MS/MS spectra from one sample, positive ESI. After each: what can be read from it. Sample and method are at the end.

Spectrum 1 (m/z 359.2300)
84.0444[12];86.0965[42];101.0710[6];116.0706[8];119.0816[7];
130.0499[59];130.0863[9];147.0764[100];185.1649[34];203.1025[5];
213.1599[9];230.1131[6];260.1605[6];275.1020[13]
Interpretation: Likely formula C16H30N4O5 ([M+H]+, ion C16H31N4O5+). Likely class: Polypeptides. Estimated probability 0.94. Observed at 0.6 min.
Assigned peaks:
84.0444 C4H6NO+
86.0965 C5H12N+
101.0710 C4H9N2O+
116.0706 C5H10NO2+
119.0816 C4H11N2O2+
130.0499 C5H8NO3+
130.0863 C6H12NO2+
147.0764 C5H11N2O3+
185.1649 C10H21N2O+
203.1025 C8H15N2O4+
213.1599 C11H21N2O2+
230.1131 C9H16N3O4+
260.1605 C11H22N3O4+
Ranked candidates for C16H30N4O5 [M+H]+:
21% Val-Leu-Gln, CC(C)CC(NC(=O)C(N)C(C)C)C(=O)NC(CCC(N)=O)C(=O)O
12% Val-Ile-Gln, CCC(C)C(NC(=O)C(N)C(C)C)C(=O)NC(CCC(N)=O)C(=O)O
67% other

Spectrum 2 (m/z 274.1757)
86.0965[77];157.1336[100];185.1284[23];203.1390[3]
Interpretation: Likely formula C12H23N3O4 ([M+H]+, ion C12H24N3O4+). Estimated probability 0.90. Observed at 0.6 min.
Assigned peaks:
86.0965 C5H12N+
157.1336 C8H17N2O+
185.1284 C9H17N2O2+
Ranked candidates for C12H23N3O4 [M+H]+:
37% Ala-Ile-Ala, CCC(C)C(NC(=O)C(C)N)C(=O)NC(C)C(=O)O
16% Ala-Leu-Ala, CC(C)CC(NC(=O)C(C)N)C(=O)NC(C)C(=O)O
13% Leu-Ala-Ala, CC(C)CC(N)C(=O)NC(C)C(=O)NC(C)C(=O)O
12% Ile-Ala-Ala, CCC(C)C(N)C(=O)NC(C)C(=O)NC(C)C(=O)O
22% other

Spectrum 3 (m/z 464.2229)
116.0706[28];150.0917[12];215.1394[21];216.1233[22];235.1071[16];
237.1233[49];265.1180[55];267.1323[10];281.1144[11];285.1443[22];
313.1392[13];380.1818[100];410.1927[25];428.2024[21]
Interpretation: Losses from the precursor: 2 H2O to 428.2024, 3 H2O to 410.1927. Low-mass fragments fit 116.0706 C5H10NO2+. Observed at 0.6 min.

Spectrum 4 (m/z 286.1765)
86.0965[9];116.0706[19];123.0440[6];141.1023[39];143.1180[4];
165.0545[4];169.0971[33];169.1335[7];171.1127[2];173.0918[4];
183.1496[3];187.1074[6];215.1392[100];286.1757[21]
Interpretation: Tentatively Ala-Pro-Val, CC(N)C(=O)N1CCCC1C(=O)NC(C(=O)O)C(C)C or a related isomer (C13H23N3O4, [M+H]+). Estimated probability 0.68. Observed at 0.6 min.
Assigned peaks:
86.0965 C5H12N+
116.0706 C5H10NO2+
123.0440 C7H7O2+
141.1023 C7H13N2O+
143.1180 C7H15N2O+
169.0971 C8H13N2O2+
169.1335 C9H17N2O+
187.1074 C8H15N2O3+
215.1392 C10H19N2O3+
286.1757 precursor
Ranked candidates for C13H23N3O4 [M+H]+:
68% Ala-Pro-Val, CC(N)C(=O)N1CCCC1C(=O)NC(C(=O)O)C(C)C
32% other

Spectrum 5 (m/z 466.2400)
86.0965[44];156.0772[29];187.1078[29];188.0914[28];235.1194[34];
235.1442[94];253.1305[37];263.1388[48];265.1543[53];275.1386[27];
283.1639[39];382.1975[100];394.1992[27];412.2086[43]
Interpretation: Losses from the precursor: 3 H2O to 412.2086. Low-mass fragments fit 86.0965 C5H12N+. Possible markers: 86.0965 (leucine or isoleucine immonium). Observed at 0.6 min.

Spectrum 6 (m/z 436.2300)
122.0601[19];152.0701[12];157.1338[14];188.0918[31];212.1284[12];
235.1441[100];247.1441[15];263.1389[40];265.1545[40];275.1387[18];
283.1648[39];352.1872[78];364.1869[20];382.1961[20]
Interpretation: Tentative composition C18H34N3O9+. A better scan would help confirm this. Estimated probability 0.51. Observed at 0.6 min.
Assigned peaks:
122.0601 C7H8NO+
152.0701 C8H10NO2+
157.1338 C8H17N2O+
188.0918 C8H14NO4+
212.1284 C11H18NO3+
235.1441 C13H19N2O2+
275.1387 C15H19N2O3+
283.1648 C14H23N2O4+
352.1872 C17H26N3O5+
364.1869 C18H26N3O5+
382.1961 C18H28N3O6+

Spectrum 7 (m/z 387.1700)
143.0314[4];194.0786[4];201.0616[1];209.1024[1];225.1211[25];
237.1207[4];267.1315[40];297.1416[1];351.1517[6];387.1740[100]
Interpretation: Likely formula C15H28N2O8 ([M+Na]+, ion C15H28N2NaO8+). Estimated probability 0.80. Observed at 0.6 min.
Assigned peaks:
143.0314 C4H8NaO4+
194.0786 C8H13NNaO3+
225.1211 C9H18N2NaO3+
237.1207 C10H18N2NaO3+
267.1315 C11H20N2NaO4+
387.1740 precursor

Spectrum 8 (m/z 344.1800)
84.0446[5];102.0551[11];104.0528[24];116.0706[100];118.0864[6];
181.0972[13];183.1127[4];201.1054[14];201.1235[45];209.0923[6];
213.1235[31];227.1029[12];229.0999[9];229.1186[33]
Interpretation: Tentatively Val-Glu-Pro, CC(C)C(N)C(=O)NC(CCC(=O)O)C(=O)N1CCCC1C(=O)O or a related isomer (C15H25N3O6, [M+H]+). Likely class: Carboxylic acids and derivatives. Estimated probability 0.61. Observed at 0.6 min.
Assigned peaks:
84.0446 C4H6NO+
102.0551 C4H8NO2+
116.0706 C5H10NO2+
118.0864 C5H12NO2+
181.0972 C9H13N2O2+
183.1127 C9H15N2O2+
201.1235 C9H17N2O3+
209.0923 C10H13N2O3+
213.1235 C10H17N2O3+
227.1029 C10H15N2O4+
229.1186 C10H17N2O4+
Ranked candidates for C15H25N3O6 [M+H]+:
61% Val-Glu-Pro, CC(C)C(N)C(=O)NC(CCC(=O)O)C(=O)N1CCCC1C(=O)O
7% Glu-Val-Pro, CC(C)C(NC(=O)C(N)CCC(=O)O)C(=O)N1CCCC1C(=O)O
32% other

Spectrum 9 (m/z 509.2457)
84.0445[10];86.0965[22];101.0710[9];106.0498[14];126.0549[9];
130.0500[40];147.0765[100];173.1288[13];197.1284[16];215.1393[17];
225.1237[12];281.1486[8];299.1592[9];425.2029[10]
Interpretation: Likely formula C20H36N4O11 ([M+H]+, ion C20H37N4O11+). Estimated probability 0.90. Observed at 0.7 min.
Assigned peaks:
84.0445 C4H6NO+
86.0965 C5H12N+
101.0710 C4H9N2O+
106.0498 C3H8NO3+
126.0549 C6H8NO2+
130.0500 C5H8NO3+
147.0765 C5H11N2O3+
173.1288 C8H17N2O2+
197.1284 C10H17N2O2+
215.1393 C10H19N2O3+
225.1237 C11H17N2O3+
281.1486 C14H21N2O4+
299.1592 C14H23N2O5+

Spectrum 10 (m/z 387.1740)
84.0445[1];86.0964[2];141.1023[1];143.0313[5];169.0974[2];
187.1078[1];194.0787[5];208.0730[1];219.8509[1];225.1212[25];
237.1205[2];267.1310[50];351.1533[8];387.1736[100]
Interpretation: Likely formula C15H28N2O8 ([M+Na]+, ion C15H28N2NaO8+). Estimated probability 0.80. Observed at 0.7 min.
Assigned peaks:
86.0964 C5H12N+
143.0313 C4H8NaO4+
194.0787 C8H13NNaO3+
225.1212 C9H18N2NaO3+
237.1205 C10H18N2NaO3+
267.1310 C11H20N2NaO4+
387.1736 precursor

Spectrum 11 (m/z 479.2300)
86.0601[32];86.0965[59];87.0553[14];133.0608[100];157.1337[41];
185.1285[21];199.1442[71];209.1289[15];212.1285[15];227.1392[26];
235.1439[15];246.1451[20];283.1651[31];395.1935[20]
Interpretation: Tentative composition C19H35N4O10+. Estimated probability 0.59. Observed at 0.8 min.
Assigned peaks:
86.0601 C4H8NO+
86.0965 C5H12N+
87.0553 C3H7N2O+
133.0608 C4H9N2O3+
157.1337 C8H17N2O+
185.1285 C9H17N2O2+
199.1442 C10H19N2O2+
209.1289 C11H17N2O2+
212.1285 C11H18NO3+
227.1392 C11H19N2O3+
235.1439 C13H19N2O2+
246.1451 C10H20N3O4+
283.1651 C14H23N2O4+

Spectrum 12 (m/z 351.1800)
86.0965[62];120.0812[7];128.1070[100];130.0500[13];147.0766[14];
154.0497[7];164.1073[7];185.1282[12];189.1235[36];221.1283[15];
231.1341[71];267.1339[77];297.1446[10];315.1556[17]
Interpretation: Low-mass fragments fit 130.0500 C5H8NO3+, 120.0812 C8H10N+, 86.0965 C5H12N+. Possible markers: 86.0965 (leucine or isoleucine immonium). Observed at 0.8 min.

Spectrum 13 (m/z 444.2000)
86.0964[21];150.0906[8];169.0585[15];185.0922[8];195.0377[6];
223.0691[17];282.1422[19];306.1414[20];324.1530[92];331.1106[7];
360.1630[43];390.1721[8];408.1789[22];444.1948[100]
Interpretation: Losses from the precursor: 2 H2O to 408.1789. Low-mass fragments fit 86.0964 C5H12N+. Possible markers: 86.0964 (leucine or isoleucine immonium). Observed at 0.8 min.

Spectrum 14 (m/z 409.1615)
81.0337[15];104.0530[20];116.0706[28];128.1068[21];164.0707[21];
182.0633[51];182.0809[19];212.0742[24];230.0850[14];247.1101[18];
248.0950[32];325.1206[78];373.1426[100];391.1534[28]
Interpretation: Ranked ion formulas (unconfirmed): C16H29N2O8S+, score 0.18. Losses from the precursor: H2O to 391.1534, 2 H2O to 373.1426, C6H10O5 to 247.1101. Low-mass fragments fit 116.0706 C5H10NO2+. Observed at 0.8 min.

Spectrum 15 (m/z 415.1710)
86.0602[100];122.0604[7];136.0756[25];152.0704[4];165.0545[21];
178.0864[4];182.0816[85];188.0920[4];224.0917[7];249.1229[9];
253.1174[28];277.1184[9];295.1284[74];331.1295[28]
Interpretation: Likely formula C18H26N2O9 ([M+H]+, ion C18H27N2O9+). A better scan would help confirm this. Estimated probability 0.80. Observed at 0.8 min.
Assigned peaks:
86.0602 C4H8NO+
122.0604 C7H8NO+
136.0756 C8H10NO+
152.0704 C8H10NO2+
165.0545 C9H9O3+
178.0864 C10H12NO2+
182.0816 C9H12NO3+
188.0920 C8H14NO4+
224.0917 C11H14NO4+
249.1229 C13H17N2O3+
253.1174 C12H17N2O4+
277.1184 C14H17N2O4+
295.1284 C14H19N2O5+
331.1295 C17H19N2O5+

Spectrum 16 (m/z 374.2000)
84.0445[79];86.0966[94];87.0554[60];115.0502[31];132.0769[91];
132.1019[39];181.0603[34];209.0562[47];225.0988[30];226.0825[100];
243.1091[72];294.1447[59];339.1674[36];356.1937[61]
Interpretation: Tentative composition C15H28N5O6+. Estimated probability 0.79. Observed at 0.8 min.
Assigned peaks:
84.0445 C4H6NO+
86.0966 C5H12N+
87.0554 C3H7N2O+
115.0502 C4H7N2O2+
132.0769 C4H10N3O2+
132.1019 C6H14NO2+
181.0603 C8H9N2O3+
225.0988 C9H13N4O3+
226.0825 C9H12N3O4+
243.1091 C9H15N4O4+
294.1447 C14H20N3O4+
339.1674 C15H23N4O5+
356.1937 C15H26N5O5+

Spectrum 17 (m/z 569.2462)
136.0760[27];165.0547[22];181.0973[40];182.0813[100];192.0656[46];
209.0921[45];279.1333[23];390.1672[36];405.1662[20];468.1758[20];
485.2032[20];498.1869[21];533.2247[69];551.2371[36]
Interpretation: Likely formula C25H36N4O11 ([M+H]+, ion C25H37N4O11+). Estimated probability 0.83. Observed at 1.0 min.
Assigned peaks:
136.0760 C8H10NO+
165.0547 C9H9O3+
181.0973 C9H13N2O2+
182.0813 C9H12NO3+
192.0656 C10H10NO3+
209.0921 C10H13N2O3+
279.1333 C14H19N2O4+
405.1662 C20H25N2O7+
468.1758 C24H26N3O7+
498.1869 C25H28N3O8+
533.2247 C25H33N4O9+
551.2371 C25H35N4O10+
Ranked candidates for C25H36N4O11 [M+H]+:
11% NC(=O)CCC(NCC(=O)C(O)C(O)C(O)CO)C(=O)N1CCCC1C(=O)NC(Cc1ccc(O)cc1)C(=O)O (in silico)
89% other

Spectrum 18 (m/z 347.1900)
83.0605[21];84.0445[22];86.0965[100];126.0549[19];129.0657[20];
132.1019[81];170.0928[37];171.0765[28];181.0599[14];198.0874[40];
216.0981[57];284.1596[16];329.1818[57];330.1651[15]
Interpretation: Tentative composition C14H27N4O6+. A better scan would help confirm this. Estimated probability 0.59. Observed at 1.0 min.
Assigned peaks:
83.0605 C4H7N2+
84.0445 C4H6NO+
86.0965 C5H12N+
126.0549 C6H8NO2+
129.0657 C5H9N2O2+
132.1019 C6H14NO2+
170.0928 C7H12N3O2+
171.0765 C7H11N2O3+
181.0599 C8H9N2O3+
198.0874 C8H12N3O3+
216.0981 C8H14N3O4+
284.1596 C13H22N3O4+
329.1818 C14H25N4O5+
330.1651 C14H24N3O6+

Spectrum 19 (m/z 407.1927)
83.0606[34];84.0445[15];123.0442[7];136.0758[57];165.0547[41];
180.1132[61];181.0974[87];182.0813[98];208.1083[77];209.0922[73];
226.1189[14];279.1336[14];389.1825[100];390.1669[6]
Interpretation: Tentatively Gln-Pro-Tyr, NC(=O)CCC(N)C(=O)N1CCCC1C(=O)NC(Cc1ccc(O)cc1)C(=O)O or a related isomer (C19H26N4O6, [M+H]+). Estimated probability 0.68. Observed at 1.1 min.
Assigned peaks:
83.0606 C4H7N2+
84.0445 C4H6NO+
123.0442 C7H7O2+
136.0758 C8H10NO+
165.0547 C9H9O3+
180.1132 C9H14N3O+
181.0974 C9H13N2O2+
182.0813 C9H12NO3+
208.1083 C10H14N3O2+
209.0922 C10H13N2O3+
226.1189 C10H16N3O3+
279.1336 C14H19N2O4+
389.1825 C19H25N4O5+
390.1669 C19H24N3O6+
Ranked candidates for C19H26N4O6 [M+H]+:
68% Gln-Pro-Tyr, NC(=O)CCC(N)C(=O)N1CCCC1C(=O)NC(Cc1ccc(O)cc1)C(=O)O
32% other

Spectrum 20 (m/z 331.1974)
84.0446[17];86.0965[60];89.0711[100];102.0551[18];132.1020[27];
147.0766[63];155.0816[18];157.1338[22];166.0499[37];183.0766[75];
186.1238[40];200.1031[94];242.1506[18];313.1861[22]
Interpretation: Likely formula C14H26N4O5 ([M+H]+, ion C14H27N4O5+). A better scan would help confirm this. Estimated probability 0.86. Observed at 1.1 min.
Assigned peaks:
84.0446 C4H6NO+
86.0965 C5H12N+
89.0711 C3H9N2O+
102.0551 C4H8NO2+
132.1020 C6H14NO2+
147.0766 C5H11N2O3+
155.0816 C7H11N2O2+
157.1338 C8H17N2O+
166.0499 C8H8NO3+
183.0766 C8H11N2O3+
186.1238 C8H16N3O2+
200.1031 C8H14N3O3+
242.1506 C11H20N3O3+
313.1861 C14H25N4O4+

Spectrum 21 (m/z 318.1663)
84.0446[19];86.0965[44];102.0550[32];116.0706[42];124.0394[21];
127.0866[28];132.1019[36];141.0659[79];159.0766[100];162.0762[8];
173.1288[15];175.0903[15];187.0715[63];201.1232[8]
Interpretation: Tentatively Gly-Glu-Leu, CC(C)CC(NC(=O)C(CCC(=O)O)NC(=O)CN)C(=O)O or a related isomer (C13H23N3O6, [M+H]+). Likely class: Carboxylic acids and derivatives. Estimated probability 0.51. Observed at 1.2 min.
Assigned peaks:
84.0446 C4H6NO+
86.0965 C5H12N+
102.0550 C4H8NO2+
116.0706 C5H10NO2+
124.0394 C6H6NO2+
127.0866 C6H11N2O+
132.1019 C6H14NO2+
141.0659 C6H9N2O2+
159.0766 C6H11N2O3+
162.0762 C6H12NO4+
173.1288 C8H17N2O2+
187.0715 C7H11N2O4+
201.1232 C9H17N2O3+
Ranked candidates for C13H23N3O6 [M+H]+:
33% Gly-Glu-Leu, CC(C)CC(NC(=O)C(CCC(=O)O)NC(=O)CN)C(=O)O
9% Gly-Glu-Ile, CCC(C)C(NC(=O)C(CCC(=O)O)NC(=O)CN)C(=O)O
58% other

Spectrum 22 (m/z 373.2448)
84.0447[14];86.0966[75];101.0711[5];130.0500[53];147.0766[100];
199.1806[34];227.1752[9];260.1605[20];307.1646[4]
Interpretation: Tentatively Ile-Ile-Gln, CCC(C)C(N)C(=O)NC(C(=O)NC(CCC(N)=O)C(=O)O)C(C)CC or a related isomer (C17H32N4O5, [M+H]+). Estimated probability 0.52. Observed at 1.2 min.
Assigned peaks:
84.0447 C4H6NO+
86.0966 C5H12N+
101.0711 C4H9N2O+
130.0500 C5H8NO3+
147.0766 C5H11N2O3+
199.1806 C11H23N2O+
227.1752 C12H23N2O2+
260.1605 C11H22N3O4+
Ranked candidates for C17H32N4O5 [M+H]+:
12% Leu-Leu-Gln, CC(C)CC(N)C(=O)NC(CC(C)C)C(=O)NC(CCC(N)=O)C(=O)O
9% Ile-Ile-Gln, CCC(C)C(N)C(=O)NC(C(=O)NC(CCC(N)=O)C(=O)O)C(C)CC
8% Leu-Ile-Gln, CCC(C)C(NC(=O)C(N)CC(C)C)C(=O)NC(CCC(N)=O)C(=O)O
7% Ile-Leu-Gln, CCC(C)C(N)C(=O)NC(CC(C)C)C(=O)NC(CCC(N)=O)C(=O)O
64% other

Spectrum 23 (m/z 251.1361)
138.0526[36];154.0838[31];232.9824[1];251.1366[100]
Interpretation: Tentatively H-Ile-Pro-OH, CCC(C)C(N)C(=O)N1CCCC1C(=O)O or a related isomer (C11H20N2O3, [M+Na]+). Likely class: Carboxylic acids and derivatives. Estimated probability 0.54. Observed at 1.3 min.
Assigned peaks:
138.0526 C5H9NNaO2+
154.0838 C6H13NNaO2+
251.1366 precursor
Ranked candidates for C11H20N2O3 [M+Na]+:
30% Leucylproline, CC(C)CC(N)C(=O)N1CCCC1C(=O)O
4% H-Ile-Pro-OH, CCC(C)C(N)C(=O)N1CCCC1C(=O)O
66% other

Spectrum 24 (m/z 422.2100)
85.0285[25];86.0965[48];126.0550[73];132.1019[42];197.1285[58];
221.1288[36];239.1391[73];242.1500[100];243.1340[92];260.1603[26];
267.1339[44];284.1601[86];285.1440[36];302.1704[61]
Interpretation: Likely formula C17H31N3O9 ([M+H]+, ion C17H32N3O9+). Estimated probability 0.81. Observed at 1.4 min.
Assigned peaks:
85.0285 C4H5O2+
86.0965 C5H12N+
126.0550 C6H8NO2+
132.1019 C6H14NO2+
197.1285 C10H17N2O2+
221.1288 C12H17N2O2+
239.1391 C12H19N2O3+
242.1500 C11H20N3O3+
243.1340 C11H19N2O4+
260.1603 C11H22N3O4+
284.1601 C13H22N3O4+
285.1440 C13H21N2O5+
302.1704 C13H24N3O5+

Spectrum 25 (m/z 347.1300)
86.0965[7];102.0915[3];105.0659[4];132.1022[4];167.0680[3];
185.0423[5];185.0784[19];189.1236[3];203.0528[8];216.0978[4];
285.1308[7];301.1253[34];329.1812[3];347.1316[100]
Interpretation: Losses from the precursor: CH2O2 to 301.1253, C6H10O5 to 185.0784. Low-mass fragments fit 86.0965 C5H12N+. Possible markers: 86.0965 (leucine or isoleucine immonium). Observed at 1.4 min.

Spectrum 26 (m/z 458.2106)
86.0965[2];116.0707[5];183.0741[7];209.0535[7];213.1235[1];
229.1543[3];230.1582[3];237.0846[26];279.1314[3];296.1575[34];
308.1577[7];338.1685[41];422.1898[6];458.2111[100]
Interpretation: Tentative composition C18H33N3NaO9+. Estimated probability 0.63. Observed at 1.4 min.
Assigned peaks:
86.0965 C5H12N+
116.0707 C5H10NO2+
183.0741 C6H12N2NaO3+
209.0535 C7H10N2NaO4+
229.1543 C11H21N2O3+
237.0846 C9H14N2NaO4+
279.1314 C12H20N2NaO4+
296.1575 C12H23N3NaO4+
308.1577 C13H23N3NaO4+
458.2111 precursor

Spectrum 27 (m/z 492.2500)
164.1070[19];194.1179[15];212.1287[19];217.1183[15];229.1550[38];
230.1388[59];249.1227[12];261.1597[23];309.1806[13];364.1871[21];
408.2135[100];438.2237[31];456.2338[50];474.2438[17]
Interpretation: Tentative composition C28H34N3O5+. This ion alone may not settle the call. Estimated probability 0.60. Observed at 1.5 min.
Assigned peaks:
164.1070 C10H14NO+
194.1179 C11H16NO2+
212.1287 C11H18NO3+
217.1183 C9H17N2O4+
229.1550 C11H21N2O3+
230.1388 C11H20NO4+
249.1227 C13H17N2O3+
261.1597 C15H21N2O2+
309.1806 C16H25N2O4+
364.1871 C18H26N3O5+

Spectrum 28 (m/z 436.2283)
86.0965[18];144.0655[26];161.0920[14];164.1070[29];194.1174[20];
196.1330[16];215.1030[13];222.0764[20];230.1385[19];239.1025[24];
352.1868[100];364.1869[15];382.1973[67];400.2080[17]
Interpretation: Likely formula C18H33N3O9 ([M+H]+, ion C18H34N3O9+). Estimated probability 0.78. Observed at 1.5 min.
Assigned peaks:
86.0965 C5H12N+
144.0655 C6H10NO3+
161.0920 C6H13N2O3+
164.1070 C10H14NO+
194.1174 C11H16NO2+
196.1330 C11H18NO2+
215.1030 C9H15N2O4+
222.0764 C11H12NO4+
230.1385 C11H20NO4+
239.1025 C11H15N2O4+
352.1868 C17H26N3O5+
364.1869 C18H26N3O5+
382.1973 C18H28N3O6+
400.2080 C18H30N3O7+

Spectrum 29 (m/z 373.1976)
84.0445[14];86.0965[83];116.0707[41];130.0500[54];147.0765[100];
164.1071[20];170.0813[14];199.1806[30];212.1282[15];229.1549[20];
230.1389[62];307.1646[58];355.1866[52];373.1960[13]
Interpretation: Tentative composition C17H29N2O7+. A better scan would help confirm this. Estimated probability 0.67. Observed at 1.5 min.
Assigned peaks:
84.0445 C4H6NO+
86.0965 C5H12N+
116.0707 C5H10NO2+
130.0500 C5H8NO3+
147.0765 C5H11N2O3+
164.1071 C10H14NO+
170.0813 C8H12NO3+
199.1806 C11H23N2O+
212.1282 C11H18NO3+
229.1549 C11H21N2O3+
230.1389 C11H20NO4+
307.1646 C16H23N2O4+
355.1866 C17H27N2O6+
373.1960 precursor

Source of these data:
Species: Zea mays, Bacillus subtilis
MS platform: Q-Exactive
Preparation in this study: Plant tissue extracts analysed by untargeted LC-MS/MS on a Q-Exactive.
Material: seed
Time: time point T1
Study: Corn Time Laps II
